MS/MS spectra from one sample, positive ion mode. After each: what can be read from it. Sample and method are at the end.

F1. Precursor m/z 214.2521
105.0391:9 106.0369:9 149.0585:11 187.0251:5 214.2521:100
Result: Ion formula C14H32N+; adduct and structure open. Eluted at 341 s.

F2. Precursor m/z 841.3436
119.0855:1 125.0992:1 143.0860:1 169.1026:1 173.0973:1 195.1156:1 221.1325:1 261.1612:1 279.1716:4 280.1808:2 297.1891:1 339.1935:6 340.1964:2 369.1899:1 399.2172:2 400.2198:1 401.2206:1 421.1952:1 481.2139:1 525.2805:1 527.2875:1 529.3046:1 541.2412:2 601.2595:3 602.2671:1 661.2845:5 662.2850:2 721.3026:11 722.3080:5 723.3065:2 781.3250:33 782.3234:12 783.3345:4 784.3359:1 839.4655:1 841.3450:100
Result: Losses from the precursor: C2H4O2 to 781.3250, C6H12O6 to 661.2845. Eluted at 342 s.

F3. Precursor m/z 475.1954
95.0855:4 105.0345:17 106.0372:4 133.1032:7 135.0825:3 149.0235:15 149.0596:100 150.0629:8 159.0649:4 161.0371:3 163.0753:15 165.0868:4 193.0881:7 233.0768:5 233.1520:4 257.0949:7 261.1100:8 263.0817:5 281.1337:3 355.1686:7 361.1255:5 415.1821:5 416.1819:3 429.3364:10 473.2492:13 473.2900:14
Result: C25H31O9+; most likely C25H30O9 as [M+H]+. No structure assigned. This ion alone may not settle the call. Estimated probability 0.86. Eluted at 342 s.
Annotated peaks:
- m/z 95.0855 C7H11+
- m/z 105.0345 C7H5O+
- m/z 149.0235 C8H5O3+
- m/z 149.0596 C9H9O2+
- m/z 159.0649 C7H11O4+
- m/z 163.0753 C10H11O2+
- m/z 257.0949 C19H13O+
- m/z 361.1255 C19H21O7+

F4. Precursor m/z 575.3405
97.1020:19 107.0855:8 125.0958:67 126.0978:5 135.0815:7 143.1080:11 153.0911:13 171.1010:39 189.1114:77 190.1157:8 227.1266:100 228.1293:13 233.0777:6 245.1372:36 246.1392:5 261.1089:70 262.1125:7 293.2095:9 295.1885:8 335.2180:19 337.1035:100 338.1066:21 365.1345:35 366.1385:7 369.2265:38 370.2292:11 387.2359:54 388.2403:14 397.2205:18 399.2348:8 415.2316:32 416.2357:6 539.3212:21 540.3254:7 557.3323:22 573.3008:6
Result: Best ion formula, uncertain: C29H51O11+. Estimated probability 0.69. Eluted at 344 s.
Annotated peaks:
- m/z 97.1020 C7H13+
- m/z 107.0855 C8H11+
- m/z 125.0958 C8H13O+
- m/z 135.0815 C9H11O+
- m/z 153.0911 C9H13O2+
- m/z 171.1010 C9H15O3+
- m/z 189.1114 C9H17O4+
- m/z 227.1266 C12H19O4+
- m/z 245.1372 C12H21O5+
- m/z 293.2095 C18H29O3+
- m/z 295.1885 C17H27O4+
- m/z 369.2265 C20H33O6+
- m/z 387.2359 C20H35O7+
- m/z 397.2205 C21H33O7+
- m/z 399.2348 C21H35O7+
- m/z 415.2316 C21H35O8+
- m/z 539.3212 C29H47O9+ (2 H2O lost)
- m/z 557.3323 C29H49O10+ (H2O lost)

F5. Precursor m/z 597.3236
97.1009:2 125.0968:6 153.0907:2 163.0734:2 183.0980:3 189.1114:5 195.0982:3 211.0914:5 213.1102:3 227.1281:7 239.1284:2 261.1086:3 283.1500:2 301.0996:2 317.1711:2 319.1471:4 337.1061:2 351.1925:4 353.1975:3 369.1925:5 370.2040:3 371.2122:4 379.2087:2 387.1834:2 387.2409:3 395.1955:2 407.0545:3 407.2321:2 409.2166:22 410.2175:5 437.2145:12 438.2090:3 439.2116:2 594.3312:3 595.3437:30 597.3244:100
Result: Ion formula C29H50NaO11+; adduct and structure open. A better scan would help confirm this. Estimated probability 0.96. Eluted at 345 s.
Annotated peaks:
- m/z 97.1009 C7H13+
- m/z 125.0968 C8H13O+
- m/z 153.0907 C9H13O2+
- m/z 163.0734 C8H12NaO2+
- m/z 183.0980 C8H16NaO3+
- m/z 189.1114 C9H17O4+
- m/z 195.0982 C9H16NaO3+
- m/z 213.1102 C9H18NaO4+
- m/z 227.1281 C12H19O4+
- m/z 239.1284 C13H19O4+
- m/z 261.1086 C13H18NaO4+
- m/z 317.1711 C17H26NaO4+
- m/z 353.1975 C19H29O6+
- m/z 369.1925 C19H29O7+
- m/z 387.1834 C15H31O11+
- m/z 409.2166 C20H34NaO7+
- m/z 437.2145 C21H34NaO8+
- m/z 439.2116 C17H36NaO11+
- m/z 597.3244 C29H50NaO11+ (precursor)

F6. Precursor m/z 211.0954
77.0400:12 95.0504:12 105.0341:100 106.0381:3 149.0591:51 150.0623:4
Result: [M+H]+ of C11H14O4, probably 2-(2-Hydroxyethoxy)ethyl benzoate, O=C(OCCOCCO)c1ccccc1. Estimated probability 0.75. Eluted at 347 s.
Ranked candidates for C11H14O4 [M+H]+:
- 2-(2-Hydroxyethoxy)ethyl benzoate, O=C(OCCOCCO)c1ccccc1, p=0.75
- something else, p=0.25
Annotated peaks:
- m/z 95.0504 C6H7O+
- m/z 105.0341 C7H5O+ benzoyl
- m/z 149.0591 C9H9O2+ (C2H6O2 lost)

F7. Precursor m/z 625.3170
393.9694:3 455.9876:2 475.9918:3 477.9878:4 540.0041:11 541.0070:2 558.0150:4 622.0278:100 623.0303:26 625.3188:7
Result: Best ion formula, uncertain: C30H50NaO12+. A better scan would help confirm this. Some main peaks are unassigned, so the spectrum may be mixed. Eluted at 349 s.

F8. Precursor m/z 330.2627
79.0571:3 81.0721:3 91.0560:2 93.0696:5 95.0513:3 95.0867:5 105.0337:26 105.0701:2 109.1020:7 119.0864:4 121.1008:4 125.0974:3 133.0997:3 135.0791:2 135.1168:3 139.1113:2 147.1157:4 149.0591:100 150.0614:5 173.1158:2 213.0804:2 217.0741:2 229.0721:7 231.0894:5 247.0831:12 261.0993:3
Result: C18H36NO4+; most likely C18H32O4 as [M+NH4]+. No structure assigned. Estimated probability 0.72. Eluted at 353 s.
Annotated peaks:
- m/z 93.0696 C7H9+
- m/z 95.0867 C7H11+
- m/z 105.0337 C7H5O+
- m/z 109.1020 C8H13+
- m/z 119.0864 C9H11+
- m/z 147.1157 C11H15+
- m/z 149.0591 C9H9O2+

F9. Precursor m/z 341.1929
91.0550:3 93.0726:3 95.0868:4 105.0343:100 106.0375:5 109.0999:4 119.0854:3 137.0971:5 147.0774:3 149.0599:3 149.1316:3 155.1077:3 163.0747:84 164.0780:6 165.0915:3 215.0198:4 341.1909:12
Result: Small ions: 137.0971 C9H13O+. Tentative formulas, best first: C16H30NaO6+, score 0.12. Eluted at 356 s.

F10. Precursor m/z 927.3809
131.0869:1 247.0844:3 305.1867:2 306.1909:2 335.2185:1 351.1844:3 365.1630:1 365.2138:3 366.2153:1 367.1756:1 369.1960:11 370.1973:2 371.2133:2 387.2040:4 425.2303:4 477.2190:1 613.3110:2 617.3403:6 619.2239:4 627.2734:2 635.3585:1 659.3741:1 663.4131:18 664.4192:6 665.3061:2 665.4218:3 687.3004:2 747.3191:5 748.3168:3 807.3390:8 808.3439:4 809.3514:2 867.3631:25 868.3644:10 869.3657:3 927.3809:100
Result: Losses from the precursor: C2H4O2 to 867.3631, C6H12O6 to 747.3191. Eluted at 358 s.

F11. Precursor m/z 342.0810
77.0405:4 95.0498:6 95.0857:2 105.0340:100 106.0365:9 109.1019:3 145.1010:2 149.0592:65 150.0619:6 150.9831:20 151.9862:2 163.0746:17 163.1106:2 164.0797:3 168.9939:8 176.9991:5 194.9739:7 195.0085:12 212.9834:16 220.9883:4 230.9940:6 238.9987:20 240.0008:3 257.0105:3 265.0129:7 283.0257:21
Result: Probably not a sample metabolite as such: calcium adduct ion, CaC17H19N2OCl+. Estimated probability 0.55. Eluted at 361 s.

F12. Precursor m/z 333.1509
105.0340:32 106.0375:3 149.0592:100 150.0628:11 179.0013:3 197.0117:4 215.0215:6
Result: Tentatively Diethylene glycol dibenzoate, O=C(OCCOCCOC(=O)c1ccccc1)c1ccccc1 (C18H18O5, [M+NH4]+). What was isolated is the M+1 isotope of that ion. Estimated probability 0.69. Eluted at 361 s.

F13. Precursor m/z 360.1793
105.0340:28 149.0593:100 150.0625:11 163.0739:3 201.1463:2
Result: Best ion formula, uncertain: C20H26NO5+. Estimated probability 0.53. Eluted at 362 s.
Annotated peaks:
- m/z 105.0340 C7H5O+
- m/z 149.0593 C9H9O2+

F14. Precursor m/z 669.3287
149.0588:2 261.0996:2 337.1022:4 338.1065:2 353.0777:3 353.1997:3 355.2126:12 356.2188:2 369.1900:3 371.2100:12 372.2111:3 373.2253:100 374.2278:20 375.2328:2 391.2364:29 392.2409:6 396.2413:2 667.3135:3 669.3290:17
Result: Tentative formulas, best first: C41H46N2NaO5+, score 0.24. Eluted at 368 s.

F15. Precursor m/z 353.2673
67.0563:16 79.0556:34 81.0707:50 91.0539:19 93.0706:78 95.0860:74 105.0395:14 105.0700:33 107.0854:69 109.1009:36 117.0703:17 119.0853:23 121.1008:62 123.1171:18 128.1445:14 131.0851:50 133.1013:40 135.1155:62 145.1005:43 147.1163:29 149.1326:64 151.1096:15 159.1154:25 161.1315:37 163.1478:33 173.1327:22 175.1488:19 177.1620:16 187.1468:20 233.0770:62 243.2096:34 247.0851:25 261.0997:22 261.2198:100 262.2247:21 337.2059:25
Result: A weak lead: MG 18:3, C21H36O4, [M+H]+. Estimated probability 0.55. Eluted at 373 s.
Annotated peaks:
- m/z 81.0707 C6H9+
- m/z 91.0539 C7H7+
- m/z 93.0706 C7H9+
- m/z 95.0860 C7H11+
- m/z 105.0700 C8H9+
- m/z 107.0854 C8H11+
- m/z 109.1009 C8H13+
- m/z 117.0703 C9H9+
- m/z 119.0853 C9H11+
- m/z 121.1008 C9H13+
- m/z 123.1171 C9H15+
- m/z 131.0851 C10H11+
- m/z 133.1013 C10H13+
- m/z 145.1005 C11H13+
- m/z 147.1163 C11H15+
- m/z 149.1326 C11H17+
- m/z 161.1315 C12H17+
- m/z 163.1478 C12H19+
- m/z 173.1327 C13H17+
- m/z 175.1488 C13H19+
- m/z 187.1468 C14H19+
- m/z 243.2096 C18H27+
- m/z 261.2198 C18H29O+ (C3H8O3 lost)

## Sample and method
Sample origin: Homo sapiens
MS platform: maXis
Preparation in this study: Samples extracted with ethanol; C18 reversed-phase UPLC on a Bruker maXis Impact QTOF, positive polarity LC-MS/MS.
Clinical group: healthy late preterm infant
Material: oral cavity swab
Method: C18 RP-UPLC maXis Impact positive mode
Keywords: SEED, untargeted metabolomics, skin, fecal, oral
